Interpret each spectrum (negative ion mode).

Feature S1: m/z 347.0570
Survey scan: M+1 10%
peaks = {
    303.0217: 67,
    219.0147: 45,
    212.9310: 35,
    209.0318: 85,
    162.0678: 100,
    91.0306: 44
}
Best ion formula, uncertain: C20H11O6-. Another ion of the same compound would help confirm this. Some main peaks are unassigned, so the spectrum may be mixed. RT = 4.3 min Energy setting: 30.

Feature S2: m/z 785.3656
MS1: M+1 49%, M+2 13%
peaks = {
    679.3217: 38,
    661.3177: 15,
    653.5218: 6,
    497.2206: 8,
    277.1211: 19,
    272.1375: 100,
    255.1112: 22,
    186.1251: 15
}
Best ion formula, uncertain: C40H49N8O9-. Estimated probability 0.63. RT = 4.3 min Energy setting: 30.
Assigned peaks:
- 679.3217 = C33H43N8O8-
- 272.1375 = C10H18N5O4-
- 186.1251 = C8H16N3O2-
Candidates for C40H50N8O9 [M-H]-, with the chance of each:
- 46% Kasumigamide, NC(N)=NCCCC(NC(=O)CC(O)C(Cc1c[nH]c2ccccc12)NC(=O)CCNC(=O)C(O)Cc1ccccc1)C(=O)NC(C(=O)O)C(O)c1ccccc1
- 54% none of these

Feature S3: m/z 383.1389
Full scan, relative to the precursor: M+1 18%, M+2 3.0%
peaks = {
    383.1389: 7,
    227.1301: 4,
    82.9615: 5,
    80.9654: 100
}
Best ion formula, uncertain: C15H27O9S-. A better scan would help confirm this. Estimated probability 0.70. RT = 4.3 min Energy setting: 30.
Assigned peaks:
- 383.1389 = C15H27O9S- precursor
- 227.1301 = C12H19O4-
- 80.9654 = HO3S-

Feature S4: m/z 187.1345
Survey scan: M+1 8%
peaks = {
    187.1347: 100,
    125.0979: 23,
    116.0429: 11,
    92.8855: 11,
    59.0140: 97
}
Tentatively 3-Hydroxydecanoic acid, CCCCCCCC(O)CC(=O)O or a related isomer (C10H20O3, [M-H]-). Estimated probability 0.53. RT = 4.3 min Energy setting: 30.
Assigned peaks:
- 187.1347 = C10H19O3- precursor
- 125.0979 = C8H13O- loss of C2H6O2
- 59.0140 = C2H3O2-
Candidates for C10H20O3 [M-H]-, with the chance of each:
- 43% 3-Hydroxydecanoic acid, CCCCCCCC(O)CC(=O)O
- 57% none of these

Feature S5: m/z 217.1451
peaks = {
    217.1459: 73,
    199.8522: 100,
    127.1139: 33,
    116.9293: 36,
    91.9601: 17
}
Composition C11H21O4-; not identified further. The spectrum may be mixed. RT = 4.3 min Energy setting: 30.

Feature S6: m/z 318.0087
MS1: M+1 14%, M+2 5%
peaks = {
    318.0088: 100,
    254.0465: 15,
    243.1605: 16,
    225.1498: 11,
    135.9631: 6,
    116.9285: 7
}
Best ion formula, uncertain: C14H8NO6S-. RT = 4.4 min Energy setting: 30.

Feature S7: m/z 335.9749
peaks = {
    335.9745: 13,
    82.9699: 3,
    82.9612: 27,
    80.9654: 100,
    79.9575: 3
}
Best ion formula, uncertain: C14H7ClNO5S-. Estimated probability 0.57. The spectrum may be mixed. RT = 4.5 min Energy setting: 30.
Assigned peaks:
- 335.9745 = C14H7ClNO5S- precursor
- 80.9654 = HO3S-
Candidates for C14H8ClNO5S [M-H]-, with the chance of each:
- 12% Nc1c(Cl)ccc2c1C(=O)c1cccc(S(=O)(=O)O)c1C2=O (in silico)
- 5% 3-amino-4-chloro-9,10-dioxoanthracene-2-sulfonic acid, Nc1c(S(=O)(=O)O)cc2c(c1Cl)C(=O)c1ccccc1C2=O
- 83% none of these

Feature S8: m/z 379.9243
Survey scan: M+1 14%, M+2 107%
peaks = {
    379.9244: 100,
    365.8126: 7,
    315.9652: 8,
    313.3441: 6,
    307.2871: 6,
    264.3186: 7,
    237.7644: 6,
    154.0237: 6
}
Best ion formula, uncertain: C14H7BrNO5S-. RT = 4.5 min Energy setting: 30.

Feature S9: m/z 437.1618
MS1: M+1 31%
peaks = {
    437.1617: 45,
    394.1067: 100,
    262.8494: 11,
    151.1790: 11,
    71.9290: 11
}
Best ion formula, uncertain: C25H25O7-. Estimated probability 0.60. RT = 4.5 min Energy setting: 30.
Assigned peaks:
- 437.1617 = C25H25O7- precursor
- 394.1067 = C22H18O7-•

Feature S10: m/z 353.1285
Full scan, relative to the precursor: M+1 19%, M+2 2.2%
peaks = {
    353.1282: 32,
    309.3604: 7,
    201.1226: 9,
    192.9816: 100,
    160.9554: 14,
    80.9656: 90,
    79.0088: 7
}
Formula candidates: C14H25O8S- (74% of fragment height). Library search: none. RT = 4.6 min Energy setting: 30.

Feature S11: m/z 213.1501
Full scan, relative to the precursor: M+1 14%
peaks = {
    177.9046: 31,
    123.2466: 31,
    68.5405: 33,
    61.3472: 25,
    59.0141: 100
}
Best ion formula, uncertain: C12H21O3-. A better scan would help confirm this. Some main peaks are unassigned, so the spectrum may be mixed. RT = 4.7 min Energy setting: 30.

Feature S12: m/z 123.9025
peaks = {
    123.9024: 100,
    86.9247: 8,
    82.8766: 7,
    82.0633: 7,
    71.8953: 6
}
Likely inorganic or metal-containing ion. Estimated probability 0.65. RT = 4.7 min Energy setting: 30.

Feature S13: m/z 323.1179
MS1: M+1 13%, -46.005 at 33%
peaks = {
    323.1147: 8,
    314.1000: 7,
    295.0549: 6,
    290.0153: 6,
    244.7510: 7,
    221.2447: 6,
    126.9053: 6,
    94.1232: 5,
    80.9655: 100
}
Best ion formula, uncertain: C13H23O7S-. Estimated probability 0.57. RT = 4.7 min Energy setting: 30.
Assigned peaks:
- 323.1147 = C13H23O7S- precursor
- 80.9655 = HO3S-

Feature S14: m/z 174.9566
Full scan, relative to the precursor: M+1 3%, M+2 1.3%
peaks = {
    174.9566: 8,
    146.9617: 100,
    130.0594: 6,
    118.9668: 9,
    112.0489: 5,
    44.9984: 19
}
Likely inorganic or metal-containing ion. Estimated probability 0.80. RT = 4.7 min Energy setting: 30.

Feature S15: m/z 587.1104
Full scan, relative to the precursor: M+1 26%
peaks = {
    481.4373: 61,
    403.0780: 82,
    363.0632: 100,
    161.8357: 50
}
Best ion formula, uncertain: C24H29O13P2-. RT = 4.7 min Energy setting: 30.

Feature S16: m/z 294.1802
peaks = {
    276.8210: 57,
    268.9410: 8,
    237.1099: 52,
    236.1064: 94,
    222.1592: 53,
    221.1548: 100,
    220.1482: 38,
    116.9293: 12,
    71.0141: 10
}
C17H25O4-; most likely C17H26O4 as [M-H]-. No structure assigned. What was isolated is the M+1 isotope of that ion. Estimated probability 0.92. The spectrum may be mixed. RT = 4.7 min Energy setting: 30.

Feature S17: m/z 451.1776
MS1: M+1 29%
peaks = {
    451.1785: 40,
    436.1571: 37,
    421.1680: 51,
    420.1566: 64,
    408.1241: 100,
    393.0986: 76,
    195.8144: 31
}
C26H27O7-; most likely C26H28O7 as [M-H]-. No structure assigned. Estimated probability 0.75. RT = 4.8 min Energy setting: 30.
Assigned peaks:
- 451.1785 = C26H27O7- precursor
- 421.1680 = C25H25O6- loss of CH2O
- 408.1241 = C23H20O7-•
- 393.0986 = C22H17O7- loss of C4H10

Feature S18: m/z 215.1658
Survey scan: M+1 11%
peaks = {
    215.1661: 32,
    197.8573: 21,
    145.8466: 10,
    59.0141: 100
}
C12H23O3-; most likely C12H24O3 as [M-H]-. No structure assigned. Estimated probability 0.86. RT = 4.8 min Energy setting: 30.
Assigned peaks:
- 215.1661 = C12H23O3- precursor
- 59.0141 = C2H3O2-
Candidates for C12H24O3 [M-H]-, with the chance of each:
- 49% 3-hydroxylauric acid, CCCCCCCCCC(O)CC(=O)O
- 51% none of these

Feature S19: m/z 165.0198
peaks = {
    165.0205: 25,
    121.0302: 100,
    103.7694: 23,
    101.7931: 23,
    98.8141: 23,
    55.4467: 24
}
C8H5O4-; most likely C8H6O4 as [M-H]-. No structure assigned. A better scan would help confirm this. Estimated probability 0.92. RT = 4.8 min Energy setting: 30.
Assigned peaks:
- 165.0205 = C8H5O4- precursor
- 121.0302 = C7H5O2- loss of CO2
Candidates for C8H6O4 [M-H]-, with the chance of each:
- 32% Terephthalic acid, O=C(O)c1ccc(C(=O)O)cc1
- 68% none of these

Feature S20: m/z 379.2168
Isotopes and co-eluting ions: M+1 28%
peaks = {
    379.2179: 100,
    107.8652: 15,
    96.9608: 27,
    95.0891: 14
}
C18H35O6S-; most likely C18H36O6S as [M-H]-. No structure assigned. RT = 4.9 min Energy setting: 30.

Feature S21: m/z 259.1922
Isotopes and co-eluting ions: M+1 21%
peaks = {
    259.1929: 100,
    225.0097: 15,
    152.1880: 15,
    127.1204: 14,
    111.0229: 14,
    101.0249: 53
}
Best ion formula, uncertain: C14H27O4-. RT = 4.9 min Energy setting: 30.

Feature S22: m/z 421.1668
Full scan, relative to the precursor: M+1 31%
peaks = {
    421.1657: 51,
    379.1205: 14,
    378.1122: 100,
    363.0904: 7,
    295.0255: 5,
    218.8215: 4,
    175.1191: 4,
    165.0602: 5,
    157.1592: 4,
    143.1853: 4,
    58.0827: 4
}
Best ion formula, uncertain: C25H25O6-. Estimated probability 0.52. RT = 5.0 min Energy setting: 30.
Assigned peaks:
- 421.1657 = C25H25O6- precursor
- 379.1205 = C22H19O6- loss of C3H6
- 378.1122 = C22H18O6-•
- 363.0904 = C21H15O6- loss of C4H10

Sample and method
Acquired on: Thermo Orbitrap Exploris 120
Preparation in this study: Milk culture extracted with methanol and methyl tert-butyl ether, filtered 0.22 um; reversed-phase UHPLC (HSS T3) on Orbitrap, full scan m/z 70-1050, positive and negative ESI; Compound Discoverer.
Method: negative ion mode
Strain: isolate FR1
Treatment: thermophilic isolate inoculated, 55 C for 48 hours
Group: thermophile
Material: sterilized milk culture
Data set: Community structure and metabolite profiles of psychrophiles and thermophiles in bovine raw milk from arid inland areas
